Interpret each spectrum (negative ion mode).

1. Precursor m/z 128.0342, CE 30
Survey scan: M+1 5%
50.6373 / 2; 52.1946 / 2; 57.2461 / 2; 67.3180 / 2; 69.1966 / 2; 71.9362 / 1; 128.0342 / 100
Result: Ion formula probably C5H6NO3-. A better scan would help confirm this. RT 14.2 min.

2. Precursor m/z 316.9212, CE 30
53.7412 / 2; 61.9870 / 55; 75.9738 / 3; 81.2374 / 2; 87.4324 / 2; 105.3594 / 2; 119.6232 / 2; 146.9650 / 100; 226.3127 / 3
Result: Probably not a sample metabolite as such: salt cluster ion, N4O12Na3-. A better scan would help confirm this. RT 14.3 min.

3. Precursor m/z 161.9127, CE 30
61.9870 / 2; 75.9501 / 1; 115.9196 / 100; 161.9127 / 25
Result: Likely inorganic or metal-containing ion. A better scan would help confirm this. RT 14.3 min.

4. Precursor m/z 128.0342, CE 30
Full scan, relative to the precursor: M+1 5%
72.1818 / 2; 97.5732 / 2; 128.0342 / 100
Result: The ion is C5H6NO3-. A better scan would help confirm this. RT 14.3 min.

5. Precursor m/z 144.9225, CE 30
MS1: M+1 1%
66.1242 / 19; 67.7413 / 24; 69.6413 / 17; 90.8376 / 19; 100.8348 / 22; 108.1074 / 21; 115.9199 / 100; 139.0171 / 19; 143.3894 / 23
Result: Likely inorganic or metal-containing ion. A better scan would help confirm this. RT 14.3 min.

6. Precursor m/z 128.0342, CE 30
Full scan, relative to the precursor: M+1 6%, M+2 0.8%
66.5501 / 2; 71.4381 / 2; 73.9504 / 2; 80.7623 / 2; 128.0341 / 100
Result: The ion is C5H6NO3-. A better scan would help confirm this. RT 14.3 min.

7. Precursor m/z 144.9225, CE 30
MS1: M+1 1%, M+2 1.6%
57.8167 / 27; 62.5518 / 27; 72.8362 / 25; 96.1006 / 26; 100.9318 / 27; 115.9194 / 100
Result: Likely inorganic or metal-containing ion. RT 14.3 min.

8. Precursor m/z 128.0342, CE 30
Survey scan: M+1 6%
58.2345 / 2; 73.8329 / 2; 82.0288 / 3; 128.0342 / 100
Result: Precursor loses CH2O2 to 82.0288. Ion formula probably C5H6NO3-. A better scan would help confirm this. RT 14.4 min.

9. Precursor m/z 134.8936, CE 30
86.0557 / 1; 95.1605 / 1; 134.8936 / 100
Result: Likely inorganic or metal-containing ion. A better scan would help confirm this. RT 14.4 min.

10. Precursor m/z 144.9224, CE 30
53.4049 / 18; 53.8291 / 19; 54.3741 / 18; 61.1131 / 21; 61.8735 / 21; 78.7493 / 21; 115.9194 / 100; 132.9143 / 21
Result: Likely inorganic or metal-containing ion. A better scan would help confirm this. RT 14.4 min.

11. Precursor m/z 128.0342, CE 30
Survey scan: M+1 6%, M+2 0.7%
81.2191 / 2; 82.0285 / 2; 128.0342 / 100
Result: Precursor loses CH2O2 to 82.0285. The ion is C5H6NO3-. Class: Carboxylic acids and derivatives. A better scan would help confirm this. RT 14.4 min.

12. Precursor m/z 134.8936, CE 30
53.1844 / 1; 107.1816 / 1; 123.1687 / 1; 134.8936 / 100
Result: Likely inorganic or metal-containing ion. A better scan would help confirm this. RT 14.4 min.

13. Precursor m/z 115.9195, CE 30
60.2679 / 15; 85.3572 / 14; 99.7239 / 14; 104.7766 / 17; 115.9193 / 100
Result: Likely inorganic or metal-containing ion. A better scan would help confirm this. RT 14.5 min.

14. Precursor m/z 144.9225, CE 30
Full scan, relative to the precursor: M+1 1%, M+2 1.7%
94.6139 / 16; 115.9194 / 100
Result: Likely inorganic or metal-containing ion. A better scan would help confirm this. RT 14.5 min.

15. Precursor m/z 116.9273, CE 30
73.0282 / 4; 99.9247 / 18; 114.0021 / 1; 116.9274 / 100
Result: Likely inorganic or metal-containing ion. A better scan would help confirm this. RT 14.5 min.

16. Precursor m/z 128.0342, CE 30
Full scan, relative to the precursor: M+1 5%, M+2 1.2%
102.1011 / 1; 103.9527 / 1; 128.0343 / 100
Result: The ion is C5H6NO3-. A better scan would help confirm this. RT 14.5 min.

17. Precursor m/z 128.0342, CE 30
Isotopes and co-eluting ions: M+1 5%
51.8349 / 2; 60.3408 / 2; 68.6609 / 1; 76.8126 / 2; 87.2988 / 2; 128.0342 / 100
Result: Ion formula probably C5H6NO3-. A better scan would help confirm this. RT 14.6 min.

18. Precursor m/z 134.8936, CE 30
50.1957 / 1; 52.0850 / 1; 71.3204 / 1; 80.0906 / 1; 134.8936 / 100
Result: Likely inorganic or metal-containing ion. A better scan would help confirm this. RT 14.6 min.

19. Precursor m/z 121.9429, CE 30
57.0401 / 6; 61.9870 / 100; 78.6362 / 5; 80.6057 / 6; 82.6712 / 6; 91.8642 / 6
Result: Likely inorganic or metal-containing ion. A better scan would help confirm this. RT 14.6 min.

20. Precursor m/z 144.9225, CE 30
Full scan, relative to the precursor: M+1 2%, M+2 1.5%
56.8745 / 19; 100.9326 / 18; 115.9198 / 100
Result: Likely inorganic or metal-containing ion. RT 14.6 min.

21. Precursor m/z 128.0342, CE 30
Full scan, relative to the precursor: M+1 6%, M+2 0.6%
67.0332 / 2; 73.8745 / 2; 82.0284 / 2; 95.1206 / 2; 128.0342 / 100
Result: Precursor loses CH2O2 to 82.0284. Ion formula probably C5H6NO3-. A better scan would help confirm this. RT 14.6 min.

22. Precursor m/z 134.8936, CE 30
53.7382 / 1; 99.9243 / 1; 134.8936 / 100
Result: Likely inorganic or metal-containing ion. A better scan would help confirm this. RT 14.6 min.

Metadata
Source: Arabidopsis thaliana
MS platform: Thermo Q Exactive HF hybrid Orbitrap
Sample: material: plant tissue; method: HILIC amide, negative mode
Study: Arabidopsis Nit1 knockout metabolomics
